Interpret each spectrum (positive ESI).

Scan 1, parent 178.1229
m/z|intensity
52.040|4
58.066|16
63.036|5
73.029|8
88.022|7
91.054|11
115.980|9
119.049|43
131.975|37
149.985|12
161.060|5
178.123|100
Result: The ion is C11H16NO+. RT = 20 s

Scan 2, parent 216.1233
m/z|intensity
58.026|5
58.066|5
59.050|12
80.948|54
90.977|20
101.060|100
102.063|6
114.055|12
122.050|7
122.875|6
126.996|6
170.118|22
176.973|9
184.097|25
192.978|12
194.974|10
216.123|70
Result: [M+H]+ of C10H17NO4; best candidate, uncertain: 1-(4-methoxy-4-oxobutyl)pyrrolidine-2-carboxylic acid, COC(=O)CCCN1CCCC1C(=O)O. Class: Carboxylic acids and derivatives. Estimated probability 0.64. RT = 22 s.
Annotated peaks: 58.066: C3H8N+; 59.050: C3H7O+; 101.060: C5H9O2+; 114.055: C5H8NO2+; 170.118: C9H16NO2+ (CH2O2 lost); 184.097: C9H14NO3+ (CH4O lost); 216.123: C10H18NO4+ precursor
Ranked candidates for C10H17NO4 [M+H]+: 64% 1-(4-methoxy-4-oxobutyl)pyrrolidine-2-carboxylic acid, COC(=O)CCCN1CCCC1C(=O)O; 36% none of these

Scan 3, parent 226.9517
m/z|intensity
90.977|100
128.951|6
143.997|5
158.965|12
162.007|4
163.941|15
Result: Reads as inorganic or metal-containing ion. Estimated probability 0.80. RT = 25 s

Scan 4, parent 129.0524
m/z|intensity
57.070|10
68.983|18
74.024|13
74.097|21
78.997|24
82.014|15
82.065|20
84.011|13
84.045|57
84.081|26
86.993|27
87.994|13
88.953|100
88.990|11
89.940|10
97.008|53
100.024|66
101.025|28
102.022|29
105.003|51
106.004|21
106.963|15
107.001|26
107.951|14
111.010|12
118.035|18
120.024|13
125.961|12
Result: Fragments with one fitting formula: 84.045 C4H6NO+, 74.024 C2H4NO2+, 57.070 C4H9+. Often a marker: 84.045 (glutamate or glutamine fragment); isomers are possible. No formula scored well. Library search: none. RT = 20 s

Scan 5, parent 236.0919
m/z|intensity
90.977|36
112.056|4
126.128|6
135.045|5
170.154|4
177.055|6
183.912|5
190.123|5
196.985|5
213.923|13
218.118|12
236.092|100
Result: Best ion formula, uncertain: C12H14NO4+. Another ion of the same compound would help confirm this. RT = 20 s

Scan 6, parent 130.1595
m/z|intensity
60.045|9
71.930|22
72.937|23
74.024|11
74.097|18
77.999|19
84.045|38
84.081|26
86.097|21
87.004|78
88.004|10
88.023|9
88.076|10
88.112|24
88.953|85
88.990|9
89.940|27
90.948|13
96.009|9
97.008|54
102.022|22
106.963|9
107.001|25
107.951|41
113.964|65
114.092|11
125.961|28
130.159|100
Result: Best ion formula, uncertain: C8H20N+. This scan alone may not settle the call. Much of the strong signal is not assigned to this ion. RT = 24 s

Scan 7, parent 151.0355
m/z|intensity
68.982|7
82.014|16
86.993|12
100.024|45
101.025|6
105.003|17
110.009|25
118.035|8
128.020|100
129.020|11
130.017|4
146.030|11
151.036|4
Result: Likely magnesium adduct ion: MgC5H7N2O2+. Estimated probability 0.79. RT = 26 s

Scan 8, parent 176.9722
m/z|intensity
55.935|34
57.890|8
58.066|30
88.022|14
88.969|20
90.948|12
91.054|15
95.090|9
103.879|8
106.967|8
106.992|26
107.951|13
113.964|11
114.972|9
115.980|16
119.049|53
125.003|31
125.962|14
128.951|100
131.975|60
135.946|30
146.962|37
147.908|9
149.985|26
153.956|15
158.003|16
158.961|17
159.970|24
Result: Reads as inorganic or metal-containing ion. Estimated probability 0.80. RT = 21 s

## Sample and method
Instrument: Q Exactive
Study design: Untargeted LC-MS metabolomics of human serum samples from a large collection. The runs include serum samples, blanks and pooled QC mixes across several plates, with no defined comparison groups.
Run type: pooled QC
Study: U19 T1000 Serum Untargeted Metabolomics
